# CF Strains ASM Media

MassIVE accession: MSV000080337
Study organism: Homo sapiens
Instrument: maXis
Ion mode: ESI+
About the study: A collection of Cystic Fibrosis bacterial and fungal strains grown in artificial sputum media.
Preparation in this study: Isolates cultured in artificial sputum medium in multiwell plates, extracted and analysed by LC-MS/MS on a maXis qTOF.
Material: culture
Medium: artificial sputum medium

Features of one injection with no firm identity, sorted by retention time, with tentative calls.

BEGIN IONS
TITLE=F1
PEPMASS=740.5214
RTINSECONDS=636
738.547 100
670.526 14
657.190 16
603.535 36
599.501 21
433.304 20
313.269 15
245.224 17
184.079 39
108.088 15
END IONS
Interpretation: Best ion formula, uncertain: C41H75NO8P+.

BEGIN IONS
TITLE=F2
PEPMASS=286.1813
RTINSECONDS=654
286.179 18 C18H24NO2+ (precursor)
216.105 9
189.077 13
188.076 29
186.056 81 C11H8NO2+
176.071 20 C10H10NO2+
175.063 100
174.056 17 C10H8NO2+
146.061 19 C9H8NO+
80.959 12
END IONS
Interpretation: Ion C18H24NO2+, likely [M+H]+ of C18H23NO2; structure open. Class: Quinolines and derivatives. (p = 0.81).
Possible structures for C18H23NO2 [M+H]+ (probability): 1-hydroxy-2-(non-1-en-1-yl)quinolin-4-one, CCCCCCCC=Cc1cc(=O)c2ccccc2n1O 0.14; 1-hydroxy-2-[(E)-non-2-enyl]quinolin-4-one, CCCCCCC=CCc1cc(=O)c2ccccc2n1O 0.06; not listed 0.80

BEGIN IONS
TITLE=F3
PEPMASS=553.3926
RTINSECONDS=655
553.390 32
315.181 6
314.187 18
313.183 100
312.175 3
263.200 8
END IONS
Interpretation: Ion C30H58NaO5S+, likely [M+Na]+ of C30H58O5S; structure open. (p = 0.71).
Possible structures for C30H58O5S [M+Na]+ (probability): Didodecyl 3,3'-sulphinylbispropionate, CCCCCCCCCCCCOC(=O)CC[S+]([O-])CCC(=O)OCCCCCCCCCCCC 0.37; not listed 0.63

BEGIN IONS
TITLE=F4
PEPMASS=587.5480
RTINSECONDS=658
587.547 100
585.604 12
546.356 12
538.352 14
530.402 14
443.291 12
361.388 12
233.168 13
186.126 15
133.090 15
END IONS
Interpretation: Best ion formula, uncertain: C36H72N2NaO2+. Another ion of the same compound would help confirm this. Some main peaks are unassigned, so the spectrum may be mixed.

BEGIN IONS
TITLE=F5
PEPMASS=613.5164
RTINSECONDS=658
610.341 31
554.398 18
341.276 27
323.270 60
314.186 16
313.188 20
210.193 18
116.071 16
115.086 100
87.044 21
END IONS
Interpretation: Low-mass fragments fit 116.071 C5H10NO2+, 115.086 C5H11N2O+, 87.044 C4H7O2+. No confident formula. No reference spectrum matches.

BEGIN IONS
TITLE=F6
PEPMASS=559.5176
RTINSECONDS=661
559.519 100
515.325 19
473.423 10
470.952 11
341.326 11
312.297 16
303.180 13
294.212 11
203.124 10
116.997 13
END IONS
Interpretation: Best ion formula, uncertain: C34H68N2NaO2+. Another ion of the same compound would help confirm this.

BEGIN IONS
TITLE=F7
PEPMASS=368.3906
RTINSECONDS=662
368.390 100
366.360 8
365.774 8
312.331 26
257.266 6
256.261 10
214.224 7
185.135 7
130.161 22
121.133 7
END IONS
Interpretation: Best ion formula, uncertain: C24H50NO+. This scan alone may not settle the call.

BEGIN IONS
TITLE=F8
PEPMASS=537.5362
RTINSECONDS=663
537.531 9 C34H69N2O2+ (precursor)
534.387 6
299.306 24 C18H39N2O+
283.282 22
282.280 100 C18H36NO+
281.288 18
256.269 8
254.248 9 C16H32NO+
211.865 6
123.046 6
END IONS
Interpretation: Best ion formula, uncertain: C34H69N2O2+. Class: Fatty Acyls. (p = 0.63).
Possible structures for C34H68N2O2 [M+H]+ (probability): N-[2-(hexadecanoylamino)ethyl]hexadecanamide, CCCCCCCCCCCCCCCC(=O)NCCNC(=O)CCCCCCCCCCCCCCC 0.37; not listed 0.63

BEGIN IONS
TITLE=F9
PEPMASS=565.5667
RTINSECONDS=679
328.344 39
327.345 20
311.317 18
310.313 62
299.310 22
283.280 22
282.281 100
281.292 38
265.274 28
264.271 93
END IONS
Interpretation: Best ion formula, uncertain: C36H73N2O2+. Some main peaks are unassigned, so the spectrum may be mixed.

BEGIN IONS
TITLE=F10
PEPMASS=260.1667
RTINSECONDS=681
260.167 57 C16H22NO2+ (precursor)
202.087 12 C12H12NO2+ loss of C4H10
189.081 17
188.071 27 C11H10NO2+ loss of C5H12
186.058 16
176.068 20
175.064 100
148.078 10
147.069 26
146.063 42
END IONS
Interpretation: Ion C16H22NO2+, likely [M+H]+ of C16H21NO2; structure open. This scan alone may not settle the call. (p = 0.73).
Possible structures for C16H21NO2 [M+H]+ (probability): 2-heptyl-3-hydroxy-4(1H)-Quinolone, CCCCCCCc1nc2ccccc2c(O)c1O 0.11; not listed 0.89

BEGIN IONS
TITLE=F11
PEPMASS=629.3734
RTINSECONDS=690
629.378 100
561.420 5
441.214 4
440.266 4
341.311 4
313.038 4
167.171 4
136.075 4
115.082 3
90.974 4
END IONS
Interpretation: Best ion formula, uncertain: C38H55NaO4P+. Another ion of the same compound would help confirm this.

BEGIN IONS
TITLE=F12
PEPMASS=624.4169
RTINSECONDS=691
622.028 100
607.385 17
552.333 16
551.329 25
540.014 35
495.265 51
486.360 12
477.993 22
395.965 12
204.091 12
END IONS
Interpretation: Best ion formula, uncertain: C38H59NO4P+. Another ion of the same compound would help confirm this. Some main peaks are unassigned, so the spectrum may be mixed.

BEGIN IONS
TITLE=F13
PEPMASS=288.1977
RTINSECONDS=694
288.197 75 C18H26NO2+ (precursor)
200.077 12
186.056 20
175.064 100
174.055 13 C10H8NO2+
162.055 12 C9H8NO2+
156.939 13
147.068 29
146.064 30
133.047 12
END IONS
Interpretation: Best ion formula, uncertain: C18H26NO2+. Class: Quinolines and derivatives. (p = 0.82)

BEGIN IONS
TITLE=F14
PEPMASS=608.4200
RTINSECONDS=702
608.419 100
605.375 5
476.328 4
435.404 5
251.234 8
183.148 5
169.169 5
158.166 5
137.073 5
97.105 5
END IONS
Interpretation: Best ion formula, uncertain: C36H60NNaO3P+. Another ion of the same compound would help confirm this.

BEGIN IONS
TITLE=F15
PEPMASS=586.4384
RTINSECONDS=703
586.444 22 C36H61NO3P+ (precursor)
531.383 25
530.382 34
475.319 43
474.313 100 C28H45NO3P+
419.255 20
418.251 18 C24H37NO3P+
363.192 16
362.187 11 C20H29NO3P+
306.272 10
END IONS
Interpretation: Ion C36H61NO3P+, likely [M+H]+ of C36H60NO3P; structure open. Class: Benzene and substituted derivatives. This scan alone may not settle the call. (p = 0.77).
Possible structures for C36H60NO3P [M+H]+ (probability): CCCCN(CCCC)P(=O)(Oc1ccc(C(C)(C)C)cc1C(C)(C)C)Oc1ccc(C(C)(C)C)cc1C(C)(C)C (in silico) 0.09; CC(C)(C)c1cc(C(C)(C)C)c(OP(N)(=O)Oc2c(C(C)(C)C)cc(C(C)(C)C)cc2C(C)(C)C)c(C(C)(C)C)c1 (in silico) 0.03; not listed 0.88

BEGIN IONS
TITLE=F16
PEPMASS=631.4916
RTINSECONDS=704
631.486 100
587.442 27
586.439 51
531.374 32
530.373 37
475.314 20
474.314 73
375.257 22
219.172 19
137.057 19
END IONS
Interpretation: Best ion formula, uncertain: C37H68NaO6+. This scan alone may not settle the call. Some main peaks are unassigned, so the spectrum may be mixed.

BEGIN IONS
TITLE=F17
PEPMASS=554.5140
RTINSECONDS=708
551.633 15
282.278 49 C18H36NO+
265.274 36
264.270 100 C18H34N+
254.246 12 C16H32NO+
253.267 19
252.270 44 C17H34N+
133.095 12
131.075 14
109.106 12
END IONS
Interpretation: Probably Cer 34:1;O3, C34H67NO4, as [M+H]+. (p = 0.75)

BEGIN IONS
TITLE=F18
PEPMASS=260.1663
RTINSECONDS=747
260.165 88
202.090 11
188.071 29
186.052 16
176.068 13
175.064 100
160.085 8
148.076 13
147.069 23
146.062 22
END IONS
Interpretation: Ion C16H22NO2+, likely [M+H]+ of C16H21NO2; structure open.

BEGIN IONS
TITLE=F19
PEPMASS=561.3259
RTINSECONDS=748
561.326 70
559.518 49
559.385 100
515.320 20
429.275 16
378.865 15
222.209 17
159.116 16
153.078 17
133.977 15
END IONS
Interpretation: Mass differences fit CH2O2 to 515.320. No confident formula. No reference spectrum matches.

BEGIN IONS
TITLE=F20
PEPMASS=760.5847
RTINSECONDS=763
756.978 12
589.521 11 C38H69O4+
365.216 12
235.173 12
200.116 12
185.074 24
184.077 100 C12H10NO+
179.139 12
158.965 11
144.984 12
END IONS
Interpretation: Probably PC 34:1, C42H82NO8P, as [M+H]+. (p = 0.75)

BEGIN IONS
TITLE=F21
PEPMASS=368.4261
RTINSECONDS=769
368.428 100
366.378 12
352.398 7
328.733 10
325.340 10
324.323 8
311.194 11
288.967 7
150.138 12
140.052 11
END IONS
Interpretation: Best ion formula, uncertain: C25H54N+. This scan alone may not settle the call.

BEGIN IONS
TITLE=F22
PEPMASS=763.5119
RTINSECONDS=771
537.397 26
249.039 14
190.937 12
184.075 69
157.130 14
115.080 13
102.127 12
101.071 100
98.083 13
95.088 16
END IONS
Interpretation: Low-mass fragments fit 102.127 C6H16N+, 101.071 C4H9N2O+. No confident formula. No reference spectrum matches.

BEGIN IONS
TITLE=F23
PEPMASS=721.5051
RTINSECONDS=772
686.436 12
685.437 100
664.465 24
663.453 17 C42H64O4P+ loss of C2H6N2
608.399 13
607.388 41 C38H56O4P+
552.334 19
551.330 42 C34H48O4P+
495.269 26 C30H40O4P+
184.074 14
END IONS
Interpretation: Best ion formula, uncertain: C44H70N2O4P+. Another ion of the same compound would help confirm this. (p = 0.75)

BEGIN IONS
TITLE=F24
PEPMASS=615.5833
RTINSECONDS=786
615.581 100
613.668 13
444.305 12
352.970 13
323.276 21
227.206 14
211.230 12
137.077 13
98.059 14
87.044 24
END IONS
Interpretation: Best ion formula, uncertain: C38H76N2NaO2+. Another ion of the same compound would help confirm this.

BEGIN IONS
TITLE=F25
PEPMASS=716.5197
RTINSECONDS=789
578.529 16
577.513 47
576.499 15 C36H66NO4+
575.505 100 C37H67O4+
226.956 14
216.927 12
184.075 25
123.117 11 C9H15+
95.084 14
83.087 12 C6H11+
END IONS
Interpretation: Best ion formula, uncertain: C39H75NO8P+. Class: Glycerophospholipids. (p = 0.88)
